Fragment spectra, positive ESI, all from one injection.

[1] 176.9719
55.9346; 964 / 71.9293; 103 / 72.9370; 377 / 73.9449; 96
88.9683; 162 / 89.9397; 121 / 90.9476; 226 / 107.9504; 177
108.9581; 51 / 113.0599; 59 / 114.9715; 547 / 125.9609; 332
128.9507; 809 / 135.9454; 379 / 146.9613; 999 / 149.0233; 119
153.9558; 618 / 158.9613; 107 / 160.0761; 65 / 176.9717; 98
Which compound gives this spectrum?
Likely inorganic or metal-containing ion. Confidence 0.80. RT 1.8 min.

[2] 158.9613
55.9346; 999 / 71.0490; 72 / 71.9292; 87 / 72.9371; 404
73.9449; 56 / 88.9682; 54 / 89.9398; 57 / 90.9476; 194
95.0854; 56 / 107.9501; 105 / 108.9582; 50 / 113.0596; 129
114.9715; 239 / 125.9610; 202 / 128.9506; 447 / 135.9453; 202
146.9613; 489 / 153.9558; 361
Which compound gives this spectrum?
Likely inorganic or metal-containing ion. Confidence 0.80. RT 1.9 min.

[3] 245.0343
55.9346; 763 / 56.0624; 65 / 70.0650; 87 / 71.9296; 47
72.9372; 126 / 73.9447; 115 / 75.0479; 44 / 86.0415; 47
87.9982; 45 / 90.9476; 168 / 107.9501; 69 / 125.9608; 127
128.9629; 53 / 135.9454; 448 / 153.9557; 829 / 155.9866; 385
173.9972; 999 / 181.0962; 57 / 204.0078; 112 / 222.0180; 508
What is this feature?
Likely inorganic or metal-containing ion. Confidence 0.80. RT 1.8 min.

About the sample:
Organism or sample type: Mus musculus
Instrument: Q Exactive
Preparation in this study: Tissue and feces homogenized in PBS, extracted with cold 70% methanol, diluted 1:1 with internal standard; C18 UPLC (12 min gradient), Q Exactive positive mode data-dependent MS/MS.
Extract: 70% methanol
Material: blood serum
Genotype: wild type
Dataset: BAAT knockout mouse metabolome
